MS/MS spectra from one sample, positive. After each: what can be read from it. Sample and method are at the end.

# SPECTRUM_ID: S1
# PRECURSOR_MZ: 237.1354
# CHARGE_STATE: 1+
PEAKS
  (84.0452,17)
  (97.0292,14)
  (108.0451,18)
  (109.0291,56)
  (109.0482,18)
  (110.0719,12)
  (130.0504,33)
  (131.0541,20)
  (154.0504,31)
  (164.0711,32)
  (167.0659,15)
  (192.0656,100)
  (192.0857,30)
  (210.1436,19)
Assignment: Best ion formula, uncertain: C11H17N4O2+. A better scan would help confirm this. Retention time: 228 s.

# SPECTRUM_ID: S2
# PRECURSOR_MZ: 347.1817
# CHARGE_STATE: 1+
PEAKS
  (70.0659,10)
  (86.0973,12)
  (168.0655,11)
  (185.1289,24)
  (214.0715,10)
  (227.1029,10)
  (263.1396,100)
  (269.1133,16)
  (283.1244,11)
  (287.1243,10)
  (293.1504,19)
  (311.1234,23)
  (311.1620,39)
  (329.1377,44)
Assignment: Best ion formula, uncertain: C15H27N2O7+. Confidence 0.56. Retention time: 228 s.
Assigned peaks: 70.0659 C4H8N+; 86.0973 C5H12N+; 168.0655 C8H10NO3+; 185.1289 C9H17N2O2+; 214.0715 C9H12NO5+; 227.1029 C10H15N2O4+; 263.1396 C14H19N2O3+; 287.1243 C12H19N2O6+; 293.1504 C15H21N2O4+; 311.1620 C15H23N2O5+

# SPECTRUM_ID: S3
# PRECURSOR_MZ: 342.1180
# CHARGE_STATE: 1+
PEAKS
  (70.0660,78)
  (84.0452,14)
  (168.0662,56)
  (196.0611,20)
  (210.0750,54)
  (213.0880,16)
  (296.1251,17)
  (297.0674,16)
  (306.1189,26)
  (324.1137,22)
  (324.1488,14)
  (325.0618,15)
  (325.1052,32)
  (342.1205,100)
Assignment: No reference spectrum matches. Formula candidates: C15H20NO8+ (score 0.53, explains 59%). Under C15H20NO8+: assigned ions: 196.0611 C9H10NO4+, 168.0662 C8H10NO3+. Mass differences fit C6H10O4 to 196.0611. Retention time: 228 s.

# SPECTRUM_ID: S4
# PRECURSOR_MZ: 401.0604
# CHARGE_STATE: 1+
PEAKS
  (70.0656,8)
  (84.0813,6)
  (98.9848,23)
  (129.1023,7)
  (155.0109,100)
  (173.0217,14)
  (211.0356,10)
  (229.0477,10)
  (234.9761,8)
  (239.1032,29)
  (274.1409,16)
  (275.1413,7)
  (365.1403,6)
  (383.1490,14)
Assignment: Best ion formula, uncertain: C9H23O13P2+. This spectrum alone may not be enough to confirm it. Confidence 0.58. Retention time: 228 s.
Chance of each structure for C9H22O13P2 [M+H]+: bis(glycerophospho)glycerol, O=P(O)(OCC(O)CO)OCC(O)COP(=O)(O)OCC(O)CO 33%; O=P(O)(OCC(O)CO)OP(=O)(OCC(O)CO)OCC(O)CO 4%; none of these 63%
Assigned peaks: 98.9848 H4O4P+; 155.0109 C3H8O5P+; 173.0217 C3H10O6P+; 229.0477 C6H14O7P+

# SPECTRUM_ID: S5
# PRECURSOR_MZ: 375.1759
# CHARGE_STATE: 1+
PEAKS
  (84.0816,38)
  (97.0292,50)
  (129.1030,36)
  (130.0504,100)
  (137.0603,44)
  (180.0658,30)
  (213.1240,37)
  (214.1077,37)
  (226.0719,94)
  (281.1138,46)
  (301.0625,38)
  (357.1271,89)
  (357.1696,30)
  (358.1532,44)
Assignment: Best ion formula, uncertain: C16H27N2O8+. Confidence 0.56. Retention time: 229 s.
Assigned peaks: 84.0816 C5H10N+; 97.0292 C5H5O2+; 129.1030 C6H13N2O+; 130.0504 C5H8NO3+; 137.0603 C8H9O2+; 180.0658 C9H10NO3+; 213.1240 C10H17N2O3+; 214.1077 C10H16NO4+; 226.0719 C10H12NO5+; 281.1138 C13H17N2O5+

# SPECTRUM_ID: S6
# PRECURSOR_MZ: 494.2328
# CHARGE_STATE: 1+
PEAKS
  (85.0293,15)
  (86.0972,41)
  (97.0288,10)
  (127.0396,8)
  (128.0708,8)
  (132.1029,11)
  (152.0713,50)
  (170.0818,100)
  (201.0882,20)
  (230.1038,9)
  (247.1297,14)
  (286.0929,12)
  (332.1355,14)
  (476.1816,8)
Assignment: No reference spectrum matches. No confident formula. Small ions: 170.0818 C8H12NO3+, 152.0713 C8H10NO2+, 132.1029 C6H14NO2+, 128.0708 C6H10NO2+, 127.0396 C6H7O3+, 97.0288 C5H5O2+, 86.0972 C5H12N+, 85.0293 C4H5O2+. Retention time: 229 s.

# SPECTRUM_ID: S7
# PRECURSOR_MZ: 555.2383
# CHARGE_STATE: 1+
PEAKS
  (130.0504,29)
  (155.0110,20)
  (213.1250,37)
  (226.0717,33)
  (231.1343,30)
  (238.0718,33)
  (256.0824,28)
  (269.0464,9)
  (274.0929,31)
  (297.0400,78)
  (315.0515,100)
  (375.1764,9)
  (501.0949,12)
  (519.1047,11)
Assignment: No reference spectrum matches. No confident formula. Mass differences fit C12H20O10 to 231.1343. Small ions: 130.0504 C5H8NO3+. Retention time: 229 s.

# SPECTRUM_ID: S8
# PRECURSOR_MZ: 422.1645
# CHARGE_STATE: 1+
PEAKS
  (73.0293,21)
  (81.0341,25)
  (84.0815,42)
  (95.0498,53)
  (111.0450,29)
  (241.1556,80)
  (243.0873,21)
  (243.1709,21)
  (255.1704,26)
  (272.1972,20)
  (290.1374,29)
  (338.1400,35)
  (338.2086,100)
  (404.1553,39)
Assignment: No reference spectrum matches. No confident formula. Mass differences fit H2O to 404.1553. Small ions: 111.0450 C6H7O2+, 95.0498 C6H7O+, 84.0815 C5H10N+, 81.0341 C5H5O+, 73.0293 C3H5O2+. Retention time: 229 s.

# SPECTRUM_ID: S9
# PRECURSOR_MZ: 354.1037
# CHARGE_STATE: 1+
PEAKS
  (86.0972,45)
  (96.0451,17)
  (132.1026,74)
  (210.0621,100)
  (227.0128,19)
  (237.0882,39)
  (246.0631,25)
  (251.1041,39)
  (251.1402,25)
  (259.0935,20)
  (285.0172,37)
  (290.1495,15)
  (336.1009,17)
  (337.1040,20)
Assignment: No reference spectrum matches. No confident formula. Small ions: 132.1026 C6H14NO2+, 96.0451 C5H6NO+, 86.0972 C5H12N+. Retention time: 229 s.

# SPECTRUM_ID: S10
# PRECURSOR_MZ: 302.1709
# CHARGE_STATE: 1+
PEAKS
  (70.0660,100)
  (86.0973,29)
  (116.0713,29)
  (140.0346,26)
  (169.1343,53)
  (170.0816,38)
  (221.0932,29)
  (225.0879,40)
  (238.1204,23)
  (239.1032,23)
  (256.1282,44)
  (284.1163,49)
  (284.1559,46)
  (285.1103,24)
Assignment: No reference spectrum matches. No confident formula. Small ions: 169.1343 C9H17N2O+, 140.0346 C6H6NO3+, 116.0713 C5H10NO2+, 86.0973 C5H12N+, 70.0660 C4H8N+. Retention time: 229 s.

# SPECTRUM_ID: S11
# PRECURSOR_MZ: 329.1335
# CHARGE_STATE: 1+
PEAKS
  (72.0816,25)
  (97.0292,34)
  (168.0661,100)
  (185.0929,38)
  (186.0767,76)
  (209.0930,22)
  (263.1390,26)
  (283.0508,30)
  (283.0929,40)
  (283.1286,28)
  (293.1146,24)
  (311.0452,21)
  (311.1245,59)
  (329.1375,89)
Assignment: Best ion formula, uncertain: C14H21N2O7+. Confidence 0.52. Retention time: 229 s.
Assigned peaks: 72.0816 C4H10N+; 97.0292 C5H5O2+; 168.0661 C8H10NO3+; 185.0929 C8H13N2O3+; 186.0767 C8H12NO4+; 209.0930 C10H13N2O3+; 283.0929 C12H15N2O6+; 293.1146 C14H17N2O5+; 311.1245 C14H19N2O6+; 329.1375 precursor

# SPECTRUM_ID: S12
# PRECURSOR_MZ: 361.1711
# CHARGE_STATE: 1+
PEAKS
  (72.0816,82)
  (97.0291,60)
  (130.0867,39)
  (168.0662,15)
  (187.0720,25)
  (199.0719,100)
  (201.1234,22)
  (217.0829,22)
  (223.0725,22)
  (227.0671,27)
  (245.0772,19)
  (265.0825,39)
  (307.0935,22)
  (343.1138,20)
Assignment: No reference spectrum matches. No confident formula. Small ions: 168.0662 C8H10NO3+, 130.0867 C6H12NO2+, 97.0291 C5H5O2+, 72.0816 C4H10N+. Retention time: 229 s.

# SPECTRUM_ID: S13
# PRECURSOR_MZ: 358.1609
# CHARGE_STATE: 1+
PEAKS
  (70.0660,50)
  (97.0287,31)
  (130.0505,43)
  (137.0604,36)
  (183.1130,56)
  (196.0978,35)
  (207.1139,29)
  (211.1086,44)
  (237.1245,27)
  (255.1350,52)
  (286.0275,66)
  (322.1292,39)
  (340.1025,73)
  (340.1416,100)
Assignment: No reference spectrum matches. No confident formula. Small ions: 130.0505 C5H8NO3+, 97.0287 C5H5O2+, 70.0660 C4H8N+. Retention time: 229 s.

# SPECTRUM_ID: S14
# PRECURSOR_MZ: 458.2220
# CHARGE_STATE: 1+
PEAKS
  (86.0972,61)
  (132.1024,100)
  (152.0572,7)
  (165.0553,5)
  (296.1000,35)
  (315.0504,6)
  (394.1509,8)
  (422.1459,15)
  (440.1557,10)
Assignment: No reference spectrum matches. No confident formula. Small ions: 132.1024 C6H14NO2+, 86.0972 C5H12N+. Retention time: 230 s.

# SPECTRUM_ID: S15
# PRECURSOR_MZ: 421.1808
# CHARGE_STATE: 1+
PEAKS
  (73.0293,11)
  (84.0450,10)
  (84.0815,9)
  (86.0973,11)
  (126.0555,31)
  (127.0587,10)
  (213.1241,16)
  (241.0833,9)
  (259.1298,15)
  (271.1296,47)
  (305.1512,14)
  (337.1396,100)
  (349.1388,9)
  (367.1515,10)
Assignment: Ion C17H29N2O10+, likely [M+H]+ of C17H28N2O10; structure open. Confidence 0.82. Retention time: 230 s.
Assigned peaks: 73.0293 C3H5O2+; 84.0450 C4H6NO+; 84.0815 C5H10N+; 86.0973 C5H12N+; 126.0555 C6H8NO2+; 213.1241 C10H17N2O3+; 241.0833 C10H13N2O5+; 259.1298 C11H19N2O5+; 271.1296 C12H19N2O5+; 305.1512 C16H21N2O4+; 337.1396 C16H21N2O6+; 367.1515 C17H23N2O7+

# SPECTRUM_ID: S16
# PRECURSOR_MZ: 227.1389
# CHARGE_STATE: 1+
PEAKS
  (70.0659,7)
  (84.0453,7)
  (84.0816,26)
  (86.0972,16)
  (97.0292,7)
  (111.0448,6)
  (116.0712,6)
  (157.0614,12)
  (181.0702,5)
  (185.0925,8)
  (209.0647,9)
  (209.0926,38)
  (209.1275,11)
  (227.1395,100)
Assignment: Best ion formula, uncertain: C11H19N2O3+. Confidence 0.83. Retention time: 230 s.
Assigned peaks: 70.0659 C4H8N+; 84.0453 C4H6NO+; 84.0816 C5H10N+; 86.0972 C5H12N+; 97.0292 C5H5O2+; 111.0448 C6H7O2+; 116.0712 C5H10NO2+; 157.0614 C6H9N2O3+; 185.0925 C8H13N2O3+; 227.1395 precursor

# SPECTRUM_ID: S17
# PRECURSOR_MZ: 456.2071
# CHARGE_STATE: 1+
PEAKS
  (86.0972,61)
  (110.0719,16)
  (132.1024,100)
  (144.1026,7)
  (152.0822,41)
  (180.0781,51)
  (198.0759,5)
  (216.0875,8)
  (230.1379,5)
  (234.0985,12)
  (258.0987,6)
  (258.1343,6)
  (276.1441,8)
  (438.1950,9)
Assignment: Ion C18H34NO12+, likely [M+H]+ of C18H33NO12; structure open. Confidence 0.88. Retention time: 230 s.
Assigned peaks: 86.0972 C5H12N+; 132.1024 C6H14NO2+; 144.1026 C7H14NO2+; 180.0781 C10H12O3+•; 216.0875 C9H14NO5+; 234.0985 C9H16NO6+; 258.1343 C12H20NO5+

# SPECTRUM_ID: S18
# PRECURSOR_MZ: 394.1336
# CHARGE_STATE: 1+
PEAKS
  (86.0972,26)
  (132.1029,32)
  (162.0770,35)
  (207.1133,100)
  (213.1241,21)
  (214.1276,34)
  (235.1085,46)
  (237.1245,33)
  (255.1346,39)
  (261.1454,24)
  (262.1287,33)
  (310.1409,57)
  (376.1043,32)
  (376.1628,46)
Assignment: Best ion formula, uncertain: C15H24NO11+. This spectrum alone may not be enough to confirm it. Much of the strong signal is not assigned to this ion. Retention time: 230 s.

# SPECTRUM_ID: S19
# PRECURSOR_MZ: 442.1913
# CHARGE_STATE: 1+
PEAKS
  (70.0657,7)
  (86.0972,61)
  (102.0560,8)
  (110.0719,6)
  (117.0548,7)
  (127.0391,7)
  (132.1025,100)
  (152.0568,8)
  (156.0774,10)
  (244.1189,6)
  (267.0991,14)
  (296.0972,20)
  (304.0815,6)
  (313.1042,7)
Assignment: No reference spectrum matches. No confident formula. Small ions: 156.0774 C6H10N3O2+, 132.1025 C6H14NO2+, 117.0548 C5H9O3+, 110.0719 C5H8N3+, 102.0560 C4H8NO2+, 86.0972 C5H12N+, 70.0657 C4H8N+. Retention time: 230 s.

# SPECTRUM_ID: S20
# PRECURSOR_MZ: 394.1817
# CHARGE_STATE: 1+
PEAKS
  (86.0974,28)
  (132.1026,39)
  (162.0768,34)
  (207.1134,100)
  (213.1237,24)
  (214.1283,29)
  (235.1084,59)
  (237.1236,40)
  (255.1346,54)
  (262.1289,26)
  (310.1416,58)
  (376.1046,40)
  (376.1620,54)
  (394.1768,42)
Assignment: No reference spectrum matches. Formula candidates: C15H28N3O9+ (score 0.21, explains 80%). Small ions: 162.0768 C6H12NO4+, 132.1026 C6H14NO2+, 86.0974 C5H12N+. Retention time: 231 s.

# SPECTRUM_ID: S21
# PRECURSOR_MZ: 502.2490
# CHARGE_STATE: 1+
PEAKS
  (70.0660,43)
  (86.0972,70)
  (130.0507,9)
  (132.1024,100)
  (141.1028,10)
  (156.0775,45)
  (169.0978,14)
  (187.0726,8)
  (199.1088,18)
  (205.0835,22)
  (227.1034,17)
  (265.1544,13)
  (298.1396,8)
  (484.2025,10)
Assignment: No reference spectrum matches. No confident formula. Small ions: 169.0978 C8H13N2O2+, 156.0775 C6H10N3O2+, 141.1028 C7H13N2O+, 132.1024 C6H14NO2+, 130.0507 C5H8NO3+, 86.0972 C5H12N+, 70.0660 C4H8N+. Retention time: 231 s.

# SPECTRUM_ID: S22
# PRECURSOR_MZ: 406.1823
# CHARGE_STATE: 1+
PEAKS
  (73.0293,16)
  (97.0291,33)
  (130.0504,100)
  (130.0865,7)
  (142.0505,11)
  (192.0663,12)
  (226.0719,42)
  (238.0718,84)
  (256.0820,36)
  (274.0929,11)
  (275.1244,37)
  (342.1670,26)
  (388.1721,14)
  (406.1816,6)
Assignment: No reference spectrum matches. No confident formula. Mass differences fit CH2O2 + H2O to 342.1670. Small ions: 142.0505 C6H8NO3+, 130.0865 C6H12NO2+, 130.0504 C5H8NO3+, 97.0291 C5H5O2+, 73.0293 C3H5O2+. Retention time: 231 s.

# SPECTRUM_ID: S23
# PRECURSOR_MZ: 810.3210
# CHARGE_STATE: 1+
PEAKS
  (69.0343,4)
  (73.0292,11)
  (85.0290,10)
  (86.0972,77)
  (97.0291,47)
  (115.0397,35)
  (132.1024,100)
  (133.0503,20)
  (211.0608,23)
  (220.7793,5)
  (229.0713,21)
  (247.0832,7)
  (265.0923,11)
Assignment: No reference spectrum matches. No confident formula. Small ions: 133.0503 C5H9O4+, 132.1024 C6H14NO2+, 115.0397 C5H7O3+, 97.0291 C5H5O2+, 86.0972 C5H12N+, 85.0290 C4H5O2+, 73.0292 C3H5O2+. Retention time: 231 s.

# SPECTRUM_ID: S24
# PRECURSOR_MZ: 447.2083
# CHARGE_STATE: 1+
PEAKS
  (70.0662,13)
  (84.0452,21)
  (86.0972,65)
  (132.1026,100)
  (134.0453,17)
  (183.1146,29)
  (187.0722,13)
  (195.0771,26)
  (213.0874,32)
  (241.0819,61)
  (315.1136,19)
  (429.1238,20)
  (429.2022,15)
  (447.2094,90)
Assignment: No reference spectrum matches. No confident formula. Small ions: 132.1026 C6H14NO2+, 86.0972 C5H12N+, 84.0452 C4H6NO+. Retention time: 231 s.

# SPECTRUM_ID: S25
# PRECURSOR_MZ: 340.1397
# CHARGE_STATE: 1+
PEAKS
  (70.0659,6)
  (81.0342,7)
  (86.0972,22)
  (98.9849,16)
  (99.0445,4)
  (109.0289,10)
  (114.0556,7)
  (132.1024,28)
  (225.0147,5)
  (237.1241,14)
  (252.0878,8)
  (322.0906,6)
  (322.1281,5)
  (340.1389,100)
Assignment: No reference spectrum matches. No confident formula. Small ions: 132.1024 C6H14NO2+, 114.0556 C5H8NO2+, 109.0289 C6H5O2+, 99.0445 C5H7O2+, 86.0972 C5H12N+, 81.0342 C5H5O+, 70.0659 C4H8N+. Retention time: 232 s.

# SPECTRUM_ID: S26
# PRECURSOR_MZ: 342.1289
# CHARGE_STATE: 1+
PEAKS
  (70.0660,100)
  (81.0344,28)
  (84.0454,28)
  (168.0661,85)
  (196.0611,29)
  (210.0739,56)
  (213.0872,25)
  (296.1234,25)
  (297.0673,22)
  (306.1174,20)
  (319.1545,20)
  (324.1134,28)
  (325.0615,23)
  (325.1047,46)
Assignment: Ion C14H20N3O7+, likely [M+H]+ of C14H19N3O7; structure open. Confidence 0.73. Retention time: 232 s.
Assigned peaks: 70.0660 C4H8N+; 81.0344 C5H5O+; 84.0454 C4H6NO+; 168.0661 C8H10NO3+; 196.0611 C9H10NO4+; 213.0872 C9H13N2O4+; 325.1047 C14H17N2O7+

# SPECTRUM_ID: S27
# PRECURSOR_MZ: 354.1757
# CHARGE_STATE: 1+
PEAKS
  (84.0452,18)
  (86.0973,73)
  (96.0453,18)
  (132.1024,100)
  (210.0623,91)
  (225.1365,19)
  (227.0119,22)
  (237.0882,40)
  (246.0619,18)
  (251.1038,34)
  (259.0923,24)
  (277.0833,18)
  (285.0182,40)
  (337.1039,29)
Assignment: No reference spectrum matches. No confident formula. Small ions: 132.1024 C6H14NO2+, 96.0453 C5H6NO+, 86.0973 C5H12N+, 84.0452 C4H6NO+. Retention time: 232 s.

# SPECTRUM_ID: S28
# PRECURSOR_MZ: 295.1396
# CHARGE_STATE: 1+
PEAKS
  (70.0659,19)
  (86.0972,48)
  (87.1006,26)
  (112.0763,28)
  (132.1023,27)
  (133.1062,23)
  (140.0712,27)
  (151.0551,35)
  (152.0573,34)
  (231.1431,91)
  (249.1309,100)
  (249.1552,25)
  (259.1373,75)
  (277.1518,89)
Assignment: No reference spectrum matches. No confident formula. Small ions: 140.0712 C7H10NO2+, 132.1023 C6H14NO2+, 112.0763 C6H10NO+, 86.0972 C5H12N+, 70.0659 C4H8N+. Retention time: 232 s.

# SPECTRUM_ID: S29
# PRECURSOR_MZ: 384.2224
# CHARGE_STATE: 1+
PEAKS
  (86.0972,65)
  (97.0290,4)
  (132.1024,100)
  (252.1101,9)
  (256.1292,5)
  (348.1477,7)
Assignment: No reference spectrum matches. Formula candidates: C16H34NO9+ (score 0.53, explains 56%). Small ions: 132.1024 C6H14NO2+, 86.0972 C5H12N+. Retention time: 232 s.

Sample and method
Source given for the study: cereal vinegar sediment (food)
Instrument: Q Exactive HF-X
Preparation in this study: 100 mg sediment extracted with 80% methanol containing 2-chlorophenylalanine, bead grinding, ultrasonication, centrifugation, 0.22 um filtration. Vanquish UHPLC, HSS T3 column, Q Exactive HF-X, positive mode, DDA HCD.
Extract: 80% methanol
Method: positive mode, HSS T3, Q Exactive HF-X
Material: cereal vinegar sediment
Dataset: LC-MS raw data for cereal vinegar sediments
